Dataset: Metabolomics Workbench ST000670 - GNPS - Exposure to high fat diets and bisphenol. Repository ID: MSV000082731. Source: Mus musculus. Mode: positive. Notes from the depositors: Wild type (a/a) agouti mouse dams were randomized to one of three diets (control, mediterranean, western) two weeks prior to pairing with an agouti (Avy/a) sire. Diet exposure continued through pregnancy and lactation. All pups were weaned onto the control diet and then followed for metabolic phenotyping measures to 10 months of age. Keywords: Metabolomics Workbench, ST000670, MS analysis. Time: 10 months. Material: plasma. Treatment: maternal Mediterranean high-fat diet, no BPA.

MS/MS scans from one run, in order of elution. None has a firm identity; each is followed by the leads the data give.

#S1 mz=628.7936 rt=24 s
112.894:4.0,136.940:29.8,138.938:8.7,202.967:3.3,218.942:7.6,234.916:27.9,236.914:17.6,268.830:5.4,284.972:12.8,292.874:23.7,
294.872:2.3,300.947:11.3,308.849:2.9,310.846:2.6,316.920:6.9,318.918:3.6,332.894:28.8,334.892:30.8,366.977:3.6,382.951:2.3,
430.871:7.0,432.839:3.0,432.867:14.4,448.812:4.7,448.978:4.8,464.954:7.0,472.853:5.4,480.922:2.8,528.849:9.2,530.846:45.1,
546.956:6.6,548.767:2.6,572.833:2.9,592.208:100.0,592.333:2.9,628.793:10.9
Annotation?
Likely inorganic or metal-containing ion. Confidence 0.80.

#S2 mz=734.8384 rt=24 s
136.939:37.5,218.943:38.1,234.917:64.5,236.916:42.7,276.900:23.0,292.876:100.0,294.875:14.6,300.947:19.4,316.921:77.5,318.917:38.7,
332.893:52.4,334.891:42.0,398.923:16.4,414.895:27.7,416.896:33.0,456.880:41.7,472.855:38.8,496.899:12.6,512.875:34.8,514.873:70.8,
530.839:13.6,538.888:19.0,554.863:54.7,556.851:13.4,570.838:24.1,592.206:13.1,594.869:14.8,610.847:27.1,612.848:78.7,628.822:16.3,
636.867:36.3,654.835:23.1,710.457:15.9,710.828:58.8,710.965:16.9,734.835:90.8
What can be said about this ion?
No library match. Formula candidates: C19H10BrCl2N2O20+ (score 0.12, explains 90%).

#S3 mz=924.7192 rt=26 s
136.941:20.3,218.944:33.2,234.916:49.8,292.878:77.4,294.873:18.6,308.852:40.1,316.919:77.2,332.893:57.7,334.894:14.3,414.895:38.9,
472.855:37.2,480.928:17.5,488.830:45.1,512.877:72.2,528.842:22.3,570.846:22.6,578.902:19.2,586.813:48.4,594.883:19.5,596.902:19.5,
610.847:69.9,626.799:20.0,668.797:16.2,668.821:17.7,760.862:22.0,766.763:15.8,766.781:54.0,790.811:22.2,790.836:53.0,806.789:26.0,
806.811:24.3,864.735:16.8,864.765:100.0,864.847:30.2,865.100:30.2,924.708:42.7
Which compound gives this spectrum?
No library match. Formula: undetermined.

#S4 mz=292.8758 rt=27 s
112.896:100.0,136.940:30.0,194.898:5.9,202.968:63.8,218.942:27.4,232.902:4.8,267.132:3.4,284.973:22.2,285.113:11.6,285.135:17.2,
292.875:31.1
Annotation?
Likely inorganic or metal-containing ion. Confidence 0.80.

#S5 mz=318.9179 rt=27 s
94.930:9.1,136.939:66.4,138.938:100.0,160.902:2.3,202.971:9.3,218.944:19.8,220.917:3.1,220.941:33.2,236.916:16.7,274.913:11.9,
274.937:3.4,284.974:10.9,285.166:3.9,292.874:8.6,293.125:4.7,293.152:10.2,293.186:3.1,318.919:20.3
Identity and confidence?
Likely inorganic or metal-containing ion. Confidence 0.80.

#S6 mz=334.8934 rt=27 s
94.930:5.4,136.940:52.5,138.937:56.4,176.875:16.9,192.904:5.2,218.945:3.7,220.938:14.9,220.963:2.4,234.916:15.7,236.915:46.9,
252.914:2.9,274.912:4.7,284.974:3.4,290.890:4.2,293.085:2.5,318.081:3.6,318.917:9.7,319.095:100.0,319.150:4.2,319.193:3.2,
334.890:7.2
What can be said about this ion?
Likely inorganic or metal-containing ion. Confidence 0.80.

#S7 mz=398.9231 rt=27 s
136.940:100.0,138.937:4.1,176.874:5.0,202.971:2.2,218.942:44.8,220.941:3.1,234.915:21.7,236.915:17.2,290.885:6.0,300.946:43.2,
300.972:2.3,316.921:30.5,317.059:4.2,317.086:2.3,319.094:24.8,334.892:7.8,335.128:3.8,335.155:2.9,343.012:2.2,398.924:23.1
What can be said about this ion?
Likely inorganic or metal-containing ion. Confidence 0.80.

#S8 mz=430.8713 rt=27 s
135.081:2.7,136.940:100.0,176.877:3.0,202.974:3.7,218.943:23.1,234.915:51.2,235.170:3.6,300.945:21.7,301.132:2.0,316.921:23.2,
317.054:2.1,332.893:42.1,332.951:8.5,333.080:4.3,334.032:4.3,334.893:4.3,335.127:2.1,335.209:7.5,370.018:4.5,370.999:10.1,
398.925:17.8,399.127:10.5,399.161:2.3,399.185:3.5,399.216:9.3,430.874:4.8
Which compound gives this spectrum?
Likely inorganic or metal-containing ion. Confidence 0.80.

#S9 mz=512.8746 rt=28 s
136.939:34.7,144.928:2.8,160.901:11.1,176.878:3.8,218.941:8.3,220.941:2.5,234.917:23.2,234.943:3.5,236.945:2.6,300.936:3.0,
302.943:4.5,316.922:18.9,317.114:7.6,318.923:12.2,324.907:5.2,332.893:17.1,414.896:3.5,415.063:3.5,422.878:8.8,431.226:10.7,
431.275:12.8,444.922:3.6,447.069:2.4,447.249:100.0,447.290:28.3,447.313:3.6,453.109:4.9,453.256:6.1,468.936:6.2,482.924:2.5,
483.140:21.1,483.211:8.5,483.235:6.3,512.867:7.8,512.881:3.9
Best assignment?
Likely inorganic or metal-containing ion. A better scan would help confirm this. Confidence 0.72.

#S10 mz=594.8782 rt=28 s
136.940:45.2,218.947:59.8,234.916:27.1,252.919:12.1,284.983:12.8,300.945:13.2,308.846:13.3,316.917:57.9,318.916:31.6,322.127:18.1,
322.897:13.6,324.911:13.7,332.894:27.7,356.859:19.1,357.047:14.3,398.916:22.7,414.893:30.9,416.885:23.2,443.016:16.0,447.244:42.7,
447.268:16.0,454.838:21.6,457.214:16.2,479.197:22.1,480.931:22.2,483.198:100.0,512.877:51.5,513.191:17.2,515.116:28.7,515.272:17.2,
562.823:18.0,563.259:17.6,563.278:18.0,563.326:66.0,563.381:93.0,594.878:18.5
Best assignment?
Likely inorganic or metal-containing ion. A better scan would help confirm this. Confidence 0.78.

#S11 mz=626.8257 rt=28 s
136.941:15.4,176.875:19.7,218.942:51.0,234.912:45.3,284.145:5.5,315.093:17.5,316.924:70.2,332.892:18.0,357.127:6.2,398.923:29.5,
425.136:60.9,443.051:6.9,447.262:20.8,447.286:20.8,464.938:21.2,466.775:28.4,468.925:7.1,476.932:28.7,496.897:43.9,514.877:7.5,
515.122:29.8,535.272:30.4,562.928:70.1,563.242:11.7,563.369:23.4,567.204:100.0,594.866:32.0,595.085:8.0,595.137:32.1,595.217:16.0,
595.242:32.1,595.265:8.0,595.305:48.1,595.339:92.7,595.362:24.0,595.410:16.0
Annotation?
Likely inorganic or metal-containing ion. A better scan would help confirm this. Confidence 0.76.

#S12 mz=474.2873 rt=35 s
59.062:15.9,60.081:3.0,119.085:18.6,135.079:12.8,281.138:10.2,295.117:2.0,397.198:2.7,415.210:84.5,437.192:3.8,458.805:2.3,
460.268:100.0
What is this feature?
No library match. Formula candidates: C27H40NO6+ (score 0.10, explains 68%). Low-mass fragments fit 119.085 C9H11+.

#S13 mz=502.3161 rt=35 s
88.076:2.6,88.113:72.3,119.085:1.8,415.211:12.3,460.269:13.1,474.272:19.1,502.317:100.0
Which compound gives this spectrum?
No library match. Formula candidates: C29H44NO6+ (score 0.52, explains 74%). Assuming C29H44NO6+: fragments: 460.269 C26H38NO6+, 415.211 C24H31O6+. Mass differences fit C3H6 to 460.269.

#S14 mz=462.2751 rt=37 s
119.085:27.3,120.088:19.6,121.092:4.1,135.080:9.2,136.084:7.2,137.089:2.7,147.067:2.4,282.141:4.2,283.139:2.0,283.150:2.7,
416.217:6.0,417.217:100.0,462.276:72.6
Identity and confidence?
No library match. Formula: undetermined. Mass differences fit C2H7N to 417.217. Low-mass fragments fit 119.085 C9H11+.

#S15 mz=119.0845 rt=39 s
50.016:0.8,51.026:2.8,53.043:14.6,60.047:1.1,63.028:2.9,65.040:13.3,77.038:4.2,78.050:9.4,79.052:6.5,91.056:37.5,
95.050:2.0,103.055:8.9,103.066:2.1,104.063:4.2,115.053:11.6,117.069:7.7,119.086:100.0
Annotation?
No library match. Formula: undetermined. Mass differences fit C3H6 to 77.038. Low-mass fragments fit 117.069 C9H9+, 103.055 C8H7+, 77.038 C6H5+.

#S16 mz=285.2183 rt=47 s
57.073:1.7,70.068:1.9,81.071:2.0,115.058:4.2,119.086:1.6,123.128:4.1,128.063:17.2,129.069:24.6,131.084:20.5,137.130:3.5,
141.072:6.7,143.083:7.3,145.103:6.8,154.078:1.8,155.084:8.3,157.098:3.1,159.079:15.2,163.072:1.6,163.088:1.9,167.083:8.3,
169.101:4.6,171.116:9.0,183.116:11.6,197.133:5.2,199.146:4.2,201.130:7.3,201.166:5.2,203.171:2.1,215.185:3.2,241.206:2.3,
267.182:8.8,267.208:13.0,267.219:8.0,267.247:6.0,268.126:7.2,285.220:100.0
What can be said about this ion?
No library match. Formula: undetermined. Mass differences fit H2O to 267.208. Low-mass fragments fit 119.086 C9H11+.
